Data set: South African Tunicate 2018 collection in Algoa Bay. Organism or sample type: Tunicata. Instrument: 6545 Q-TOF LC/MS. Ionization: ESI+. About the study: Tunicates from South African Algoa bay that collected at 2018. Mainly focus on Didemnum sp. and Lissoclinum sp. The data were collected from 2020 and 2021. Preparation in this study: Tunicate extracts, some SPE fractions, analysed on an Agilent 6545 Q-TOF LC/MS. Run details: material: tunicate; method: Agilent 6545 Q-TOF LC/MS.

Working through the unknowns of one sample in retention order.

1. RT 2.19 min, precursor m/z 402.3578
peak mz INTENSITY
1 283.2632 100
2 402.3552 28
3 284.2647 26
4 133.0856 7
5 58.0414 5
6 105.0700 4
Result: [M]+ of C23H48NO4; a weak lead is 2-hexadecanoyloxyethyl-bis(2-hydroxyethyl)-methylazanium, CCCCCCCCCCCCCCCC(=O)OCC[N+](C)(CCO)CCO or something close to it. Confidence 0.69.
Peak assignments: 402.3552 C23H48NO4+ precursor; 283.2632 C18H35O2+
Possible structures (probability): 2-hexadecanoyloxyethyl-bis(2-hydroxyethyl)-methylazanium, CCCCCCCCCCCCCCCC(=O)OCC[N+](C)(CCO)CCO as [M]+: 69%; 2-[2-[2-(methylamino)ethoxy]ethoxy]ethyl hexadecanoate, CCCCCCCCCCCCCCCC(=O)OCCOCCOCCNC as [M+H]+: 3%; none of these: 28%

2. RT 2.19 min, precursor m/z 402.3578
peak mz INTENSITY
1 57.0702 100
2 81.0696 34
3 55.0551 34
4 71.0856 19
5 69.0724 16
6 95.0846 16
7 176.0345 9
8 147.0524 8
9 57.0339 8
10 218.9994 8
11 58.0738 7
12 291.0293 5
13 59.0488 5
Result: Best ion formula, uncertain: C23H48NO4+. Confidence 0.84.
Peak assignments: 95.0846 C7H11+; 81.0696 C6H9+; 71.0856 C5H11+; 59.0488 C3H7O+; 57.0702 C4H9+; 57.0339 C3H5O+; 55.0551 C4H7+

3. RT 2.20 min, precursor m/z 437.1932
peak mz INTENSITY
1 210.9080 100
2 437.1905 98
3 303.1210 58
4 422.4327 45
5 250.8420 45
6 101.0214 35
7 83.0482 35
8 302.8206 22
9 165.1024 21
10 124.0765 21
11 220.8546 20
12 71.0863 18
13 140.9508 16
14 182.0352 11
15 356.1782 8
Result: The ion is C24H30NaO6+. A better scan would help confirm this.

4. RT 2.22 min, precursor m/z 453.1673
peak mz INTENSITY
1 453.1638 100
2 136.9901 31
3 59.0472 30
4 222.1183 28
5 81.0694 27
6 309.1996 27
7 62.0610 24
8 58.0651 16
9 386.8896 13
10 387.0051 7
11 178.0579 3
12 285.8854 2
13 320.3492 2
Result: Small ions: 81.0694 C6H9+, 58.0651 C3H8N+.

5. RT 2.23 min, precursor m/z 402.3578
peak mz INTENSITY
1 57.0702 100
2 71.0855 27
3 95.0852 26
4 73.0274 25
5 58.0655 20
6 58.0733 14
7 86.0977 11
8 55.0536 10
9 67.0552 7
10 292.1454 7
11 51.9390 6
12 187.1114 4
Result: Best ion formula, uncertain: C23H48NO4+. Confidence 0.84.
Peak assignments: 95.0852 C7H11+; 73.0274 C3H5O2+; 71.0855 C5H11+; 57.0702 C4H9+; 55.0536 C4H7+

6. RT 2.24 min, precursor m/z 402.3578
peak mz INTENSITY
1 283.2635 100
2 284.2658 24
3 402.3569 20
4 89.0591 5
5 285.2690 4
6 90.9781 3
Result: [M]+ of C23H48NO4; a weak lead is 2-hexadecanoyloxyethyl-bis(2-hydroxyethyl)-methylazanium, CCCCCCCCCCCCCCCC(=O)OCC[N+](C)(CCO)CCO or something close to it. Confidence 0.70.
Peak assignments: 402.3569 C23H48NO4+ precursor; 283.2635 C18H35O2+
Possible structures (probability): 2-hexadecanoyloxyethyl-bis(2-hydroxyethyl)-methylazanium, CCCCCCCCCCCCCCCC(=O)OCC[N+](C)(CCO)CCO as [M]+: 70%; 2-[2-[2-(methylamino)ethoxy]ethoxy]ethyl hexadecanoate, CCCCCCCCCCCCCCCC(=O)OCCOCCOCCNC as [M+H]+: 3%; none of these: 27%

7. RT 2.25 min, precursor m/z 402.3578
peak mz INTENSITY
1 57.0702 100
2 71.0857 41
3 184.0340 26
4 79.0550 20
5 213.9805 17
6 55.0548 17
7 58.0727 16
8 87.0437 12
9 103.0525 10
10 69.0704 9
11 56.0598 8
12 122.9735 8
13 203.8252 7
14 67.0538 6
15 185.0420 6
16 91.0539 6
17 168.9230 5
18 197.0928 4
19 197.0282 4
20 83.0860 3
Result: Best ion formula, uncertain: C23H48NO4+. Confidence 0.84.
Peak assignments: 91.0539 C7H7+; 87.0437 C4H7O2+; 79.0550 C6H7+; 71.0857 C5H11+; 69.0704 C5H9+; 67.0538 C5H7+; 57.0702 C4H9+; 55.0548 C4H7+

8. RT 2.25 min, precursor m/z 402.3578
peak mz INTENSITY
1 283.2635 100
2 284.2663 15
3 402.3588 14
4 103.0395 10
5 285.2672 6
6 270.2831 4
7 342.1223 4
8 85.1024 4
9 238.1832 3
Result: [M]+ of C23H48NO4; a weak lead is 2-hexadecanoyloxyethyl-bis(2-hydroxyethyl)-methylazanium, CCCCCCCCCCCCCCCC(=O)OCC[N+](C)(CCO)CCO or something close to it. Confidence 0.69.
Peak assignments: 402.3588 C23H48NO4+ precursor; 283.2635 C18H35O2+; 103.0395 C4H7O3+
Possible structures (probability): 2-hexadecanoyloxyethyl-bis(2-hydroxyethyl)-methylazanium, CCCCCCCCCCCCCCCC(=O)OCC[N+](C)(CCO)CCO as [M]+: 69%; 2-[2-[2-(methylamino)ethoxy]ethoxy]ethyl hexadecanoate, CCCCCCCCCCCCCCCC(=O)OCCOCCOCCNC as [M+H]+: 3%; none of these: 28%

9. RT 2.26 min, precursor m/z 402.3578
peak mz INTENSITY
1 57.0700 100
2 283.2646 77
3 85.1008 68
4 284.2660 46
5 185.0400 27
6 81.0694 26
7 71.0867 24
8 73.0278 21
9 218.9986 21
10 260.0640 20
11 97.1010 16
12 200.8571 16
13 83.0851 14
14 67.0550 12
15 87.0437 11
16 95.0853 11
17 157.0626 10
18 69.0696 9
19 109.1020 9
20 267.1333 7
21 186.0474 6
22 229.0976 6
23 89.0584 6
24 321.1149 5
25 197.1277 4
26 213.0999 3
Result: Best ion formula, uncertain: C23H48NO4+. Confidence 0.80.
Peak assignments: 109.1020 C8H13+; 97.1010 C7H13+; 95.0853 C7H11+; 87.0437 C4H7O2+; 85.1008 C6H13+; 83.0851 C6H11+; 81.0694 C6H9+; 73.0278 C3H5O2+; 69.0696 C5H9+; 67.0550 C5H7+; 57.0700 C4H9+

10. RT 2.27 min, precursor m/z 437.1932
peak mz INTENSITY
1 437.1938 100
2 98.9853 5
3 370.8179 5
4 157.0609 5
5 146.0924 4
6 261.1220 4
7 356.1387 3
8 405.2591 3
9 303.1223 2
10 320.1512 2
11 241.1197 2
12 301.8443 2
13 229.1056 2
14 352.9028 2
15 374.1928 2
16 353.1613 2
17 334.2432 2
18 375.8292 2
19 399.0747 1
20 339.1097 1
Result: Best ion formula, uncertain: C24H30NaO6+. A better scan would help confirm this.

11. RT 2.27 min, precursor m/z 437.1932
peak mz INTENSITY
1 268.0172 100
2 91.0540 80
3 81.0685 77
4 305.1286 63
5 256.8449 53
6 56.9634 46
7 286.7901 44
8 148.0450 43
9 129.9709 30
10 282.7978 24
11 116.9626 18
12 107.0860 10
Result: Best ion formula, uncertain: C24H30NaO6+. A better scan would help confirm this.

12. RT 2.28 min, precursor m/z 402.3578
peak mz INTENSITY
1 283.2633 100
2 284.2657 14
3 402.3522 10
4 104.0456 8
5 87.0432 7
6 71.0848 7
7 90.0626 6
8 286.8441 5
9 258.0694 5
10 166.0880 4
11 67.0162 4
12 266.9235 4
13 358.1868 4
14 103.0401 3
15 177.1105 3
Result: Best ion formula, uncertain: C23H48NO4+. Confidence 0.52.
Peak assignments: 283.2633 C18H35O2+; 87.0432 C4H7O2+; 71.0848 C5H11+

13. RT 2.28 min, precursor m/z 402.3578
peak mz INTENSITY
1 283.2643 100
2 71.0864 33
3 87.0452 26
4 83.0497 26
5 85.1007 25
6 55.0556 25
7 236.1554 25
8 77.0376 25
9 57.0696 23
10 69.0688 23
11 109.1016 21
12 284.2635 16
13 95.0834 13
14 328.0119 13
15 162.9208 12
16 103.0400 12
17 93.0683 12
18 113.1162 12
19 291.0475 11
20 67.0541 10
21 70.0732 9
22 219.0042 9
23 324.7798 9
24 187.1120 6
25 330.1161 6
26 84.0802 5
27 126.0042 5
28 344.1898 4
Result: Best ion formula, uncertain: C23H48NO4+.

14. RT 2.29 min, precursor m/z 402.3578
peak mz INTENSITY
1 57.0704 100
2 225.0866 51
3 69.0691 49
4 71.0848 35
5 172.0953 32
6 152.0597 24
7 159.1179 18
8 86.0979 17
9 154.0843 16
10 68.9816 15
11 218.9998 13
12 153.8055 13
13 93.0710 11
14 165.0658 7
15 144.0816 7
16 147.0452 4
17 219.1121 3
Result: Best ion formula, uncertain: C23H48NO4+.

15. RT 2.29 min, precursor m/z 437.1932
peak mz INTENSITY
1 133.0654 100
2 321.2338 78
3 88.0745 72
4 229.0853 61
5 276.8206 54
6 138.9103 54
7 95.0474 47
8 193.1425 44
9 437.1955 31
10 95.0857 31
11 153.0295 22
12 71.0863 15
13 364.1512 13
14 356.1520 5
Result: Tentatively Eplerenone, COC(=O)C1CC2=CC(=O)CCC2(C)C23OC2CC2(C)C(CCC24CCC(=O)O4)C13 (C24H30O6, [M+Na]+). A better scan would help confirm this. Confidence 0.51.
Peak assignments: 437.1955 C24H30NaO6+ precursor; 229.0853 C14H13O3+; 193.1425 C9H21O4+; 133.0654 C9H9O+; 95.0857 C7H11+; 95.0474 C4H8NaO+; 71.0863 C5H11+
Possible structures for C24H30O6 [M+Na]+ (probability): Eplerenone, COC(=O)C1CC2=CC(=O)CCC2(C)C23OC2CC2(C)C(CCC24CCC(=O)O4)C13: 51%; none of these: 49%

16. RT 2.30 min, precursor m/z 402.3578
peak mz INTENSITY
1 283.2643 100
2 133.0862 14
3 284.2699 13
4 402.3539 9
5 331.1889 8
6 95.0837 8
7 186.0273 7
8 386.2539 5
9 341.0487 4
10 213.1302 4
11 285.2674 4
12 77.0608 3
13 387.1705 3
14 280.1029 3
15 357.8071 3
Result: The ion is C23H48NO4+. A better scan would help confirm this.

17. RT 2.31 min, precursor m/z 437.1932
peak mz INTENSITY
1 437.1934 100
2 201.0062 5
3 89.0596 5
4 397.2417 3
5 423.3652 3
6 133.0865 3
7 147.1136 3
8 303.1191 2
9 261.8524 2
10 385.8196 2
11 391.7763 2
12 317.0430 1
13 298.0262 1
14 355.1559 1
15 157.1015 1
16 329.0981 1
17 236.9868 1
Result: Best ion formula, uncertain: C24H30NaO6+. A better scan would help confirm this.

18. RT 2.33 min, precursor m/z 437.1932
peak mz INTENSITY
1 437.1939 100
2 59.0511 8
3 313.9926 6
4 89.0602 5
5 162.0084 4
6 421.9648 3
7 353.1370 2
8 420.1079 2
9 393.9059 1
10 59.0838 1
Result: Best ion formula, uncertain: C24H30NaO6+. A better scan would help confirm this.

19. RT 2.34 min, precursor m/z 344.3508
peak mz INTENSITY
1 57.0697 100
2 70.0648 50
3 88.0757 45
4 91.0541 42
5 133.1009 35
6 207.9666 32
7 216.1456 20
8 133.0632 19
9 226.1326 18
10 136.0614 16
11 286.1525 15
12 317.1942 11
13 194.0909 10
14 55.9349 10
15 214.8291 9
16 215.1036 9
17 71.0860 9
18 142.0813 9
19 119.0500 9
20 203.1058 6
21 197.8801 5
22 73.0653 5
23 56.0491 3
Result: Formula candidates: C21H46NO2+ (44% of fragment height). Small ions: 133.1009 C10H13+, 91.0541 C7H7+, 88.0757 C4H10NO+, 71.0860 C5H11+, 70.0648 C4H8N+, 57.0697 C4H9+.
